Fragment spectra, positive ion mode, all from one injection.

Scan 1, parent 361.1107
strong (>30%): 181.049 [C9H9O4+]
medium (5-30%): 208.097 182.053 199.060 [C9H11O5+]
weak (<5%): 191.070 [C11H11O3+]
Result: Best ion formula, uncertain: C15H21O10+. Another ion of the same compound would help confirm this. RT = 96 s

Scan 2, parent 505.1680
strong (>30%): 203.053 [C6H12NaO6+] 505.166 [C23H30NaO11+ (precursor)]
medium (5-30%): 137.061 325.108 [C10H22NaO10+]
weak (<5%): 181.050 [C9H9O4+] 267.953
Result: Tentatively Hovetrichoside A, COc1cc(C(CO)C(OC2OC(CO)C(O)C(O)C2O)c2ccc(O)c(OC)c2)ccc1O or a related isomer (C23H30O11, [M+Na]+). Class: Stilbenes. RT = 88 s.
Candidates for C23H30O11 [M+Na]+, with the chance of each: Hovetrichoside A, COc1cc(C(CO)C(OC2OC(CO)C(O)C(O)C2O)c2ccc(O)c(OC)c2)ccc1O: 60%; not listed: 40%

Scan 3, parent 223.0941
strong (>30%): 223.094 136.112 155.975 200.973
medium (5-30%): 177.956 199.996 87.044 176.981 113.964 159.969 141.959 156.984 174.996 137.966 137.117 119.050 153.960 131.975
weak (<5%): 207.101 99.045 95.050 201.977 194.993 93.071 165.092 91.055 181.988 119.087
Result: Ion C10H16NaO4+, likely [M+Na]+ of C10H16O4; structure open. Some main peaks are unassigned, so the spectrum may be mixed. RT = 89 s

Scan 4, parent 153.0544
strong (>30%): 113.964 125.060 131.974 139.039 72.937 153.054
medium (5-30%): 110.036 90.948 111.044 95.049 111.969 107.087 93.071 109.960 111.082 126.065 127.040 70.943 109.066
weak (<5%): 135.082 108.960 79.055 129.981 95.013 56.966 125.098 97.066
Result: Ion C8H9O3+, likely [M+H]+ of C8H8O3; structure open. Some main peaks are unassigned, so the spectrum may be mixed. RT = 93 s

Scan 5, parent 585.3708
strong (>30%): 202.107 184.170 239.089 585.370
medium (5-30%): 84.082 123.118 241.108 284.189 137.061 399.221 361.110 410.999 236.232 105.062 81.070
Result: By mass alone: 123.118 C9H15+, 84.082 C5H10N+, 81.070 C6H9+. No confident formula. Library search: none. RT = 93 s

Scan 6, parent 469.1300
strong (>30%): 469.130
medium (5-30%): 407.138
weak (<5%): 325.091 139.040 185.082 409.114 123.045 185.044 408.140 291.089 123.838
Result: Ion formula C19H26NaO12+; adduct and structure open. This scan alone may not settle the call. RT = 95 s

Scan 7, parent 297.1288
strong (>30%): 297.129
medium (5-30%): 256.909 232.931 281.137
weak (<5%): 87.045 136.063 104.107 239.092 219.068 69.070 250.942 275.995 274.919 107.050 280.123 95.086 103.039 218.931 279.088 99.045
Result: By mass alone: 104.107 C5H14NO+, 103.039 C4H7O3+, 95.086 C7H11+, 87.045 C4H7O2+, 69.070 C5H9+. No confident formula. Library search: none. RT = 90 s

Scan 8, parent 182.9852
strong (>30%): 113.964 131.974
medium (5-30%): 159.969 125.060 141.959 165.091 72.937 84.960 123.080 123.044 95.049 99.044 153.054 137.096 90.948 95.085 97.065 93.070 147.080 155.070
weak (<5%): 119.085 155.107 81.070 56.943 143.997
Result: Reads as iron adduct ion (FeC5H7N2O2+). RT = 90 s

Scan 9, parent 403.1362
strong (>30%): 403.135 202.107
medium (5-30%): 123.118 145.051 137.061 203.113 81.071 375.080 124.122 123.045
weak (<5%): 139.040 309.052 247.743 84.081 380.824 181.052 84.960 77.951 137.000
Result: Best ion formula, uncertain: C19H24NaO8+. Another ion of the same compound would help confirm this. RT = 93 s

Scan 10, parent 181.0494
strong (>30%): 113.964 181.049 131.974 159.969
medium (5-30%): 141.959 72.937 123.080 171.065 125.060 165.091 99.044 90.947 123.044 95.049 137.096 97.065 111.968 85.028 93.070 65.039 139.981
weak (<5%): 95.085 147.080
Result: Ion formula C9H9O4+; adduct and structure open. Some main peaks are unassigned, so the spectrum may be mixed. RT = 96 s

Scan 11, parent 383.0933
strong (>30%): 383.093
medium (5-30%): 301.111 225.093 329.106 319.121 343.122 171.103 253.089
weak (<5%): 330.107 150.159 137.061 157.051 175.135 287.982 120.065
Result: Ion formula C15H20NaO10+; adduct and structure open. Another ion of the same compound would help confirm this. RT = 94 s

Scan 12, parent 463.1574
strong (>30%): 463.158 [C21H28NaO10+ (precursor)] 205.047 [C9H10NaO4+]
medium (5-30%): 266.080 127.039 [C6H7O3+] 103.040 [C4H7O3+] 85.029 [C4H5O2+] 145.051
weak (<5%): 206.052 267.083
Result: Ion C21H28NaO10+, likely [M+Na]+ of C21H28O10; structure open. This scan alone may not settle the call. RT = 91 s.
Candidates for C21H28O10 [M+Na]+, with the chance of each: COc1cc(C(O)C(CO)Oc2c(OC)cc(C(O)C(O)CO)cc2OC)ccc1O: 17%; not listed: 83%

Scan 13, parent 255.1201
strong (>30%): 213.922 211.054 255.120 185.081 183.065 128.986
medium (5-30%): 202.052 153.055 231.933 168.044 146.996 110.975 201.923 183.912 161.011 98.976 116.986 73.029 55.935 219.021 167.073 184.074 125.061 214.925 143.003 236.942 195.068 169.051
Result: Best ion formula, uncertain: C11H20NaO5+. This scan alone may not settle the call. Some main peaks are unassigned, so the spectrum may be mixed. RT = 95 s

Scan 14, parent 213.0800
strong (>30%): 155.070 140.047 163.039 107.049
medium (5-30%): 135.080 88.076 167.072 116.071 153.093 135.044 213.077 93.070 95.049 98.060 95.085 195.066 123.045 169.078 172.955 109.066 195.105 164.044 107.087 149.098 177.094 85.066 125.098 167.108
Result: By mass alone: 109.066 C7H9O+, 107.087 C8H11+, 95.085 C7H11+, 93.070 C7H9+, 85.066 C5H9O+. No confident formula. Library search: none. RT = 89 s

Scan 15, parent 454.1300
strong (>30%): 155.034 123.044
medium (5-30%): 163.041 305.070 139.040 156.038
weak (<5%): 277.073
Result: Formula candidates: C15H24N3O13+ 0.09. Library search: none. RT = 88 s

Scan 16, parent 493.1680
strong (>30%): 205.047 [C9H10NaO4+] 493.167 [C22H30NaO11+ (precursor)]
medium (5-30%): 208.097 266.075 206.050 209.103 [C8H17O6+] 360.149
weak (<5%): 123.045 267.084
Result: Ion C22H30NaO11+, likely [M+Na]+ of C22H30O11; structure open. This scan alone may not settle the call. RT = 94 s.
Candidates for C22H30O11 [M+Na]+, with the chance of each: COc1cc(C(O)C(CO)Oc2c(OC)cc(C(O)C(O)CO)cc2OC)cc(OC)c1O (in silico): 16%; not listed: 84%

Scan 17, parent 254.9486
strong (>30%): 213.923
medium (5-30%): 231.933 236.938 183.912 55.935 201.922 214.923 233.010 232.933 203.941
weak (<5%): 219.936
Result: Likely inorganic or metal-containing ion. RT = 90 s

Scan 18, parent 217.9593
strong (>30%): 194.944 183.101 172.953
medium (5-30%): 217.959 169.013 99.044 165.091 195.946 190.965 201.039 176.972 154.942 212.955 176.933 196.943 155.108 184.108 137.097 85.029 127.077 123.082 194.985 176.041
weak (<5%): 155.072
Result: Likely inorganic or metal-containing ion. This scan alone may not settle the call. RT = 91 s

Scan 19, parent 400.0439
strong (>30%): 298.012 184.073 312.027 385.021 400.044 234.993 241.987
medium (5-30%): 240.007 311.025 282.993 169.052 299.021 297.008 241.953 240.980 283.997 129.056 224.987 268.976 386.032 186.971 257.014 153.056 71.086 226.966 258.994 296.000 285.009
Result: By mass alone: 71.086 C5H11+. No confident formula. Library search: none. RT = 96 s

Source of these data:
Organism or sample type: Homo sapiens
Instrument: Q Exactive
Preparation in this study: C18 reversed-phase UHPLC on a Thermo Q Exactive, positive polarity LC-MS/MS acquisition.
Material: feces
Method: C18 RP-UHPLC, positive mode, Q Exactive
Dataset: ONR HumanStudy
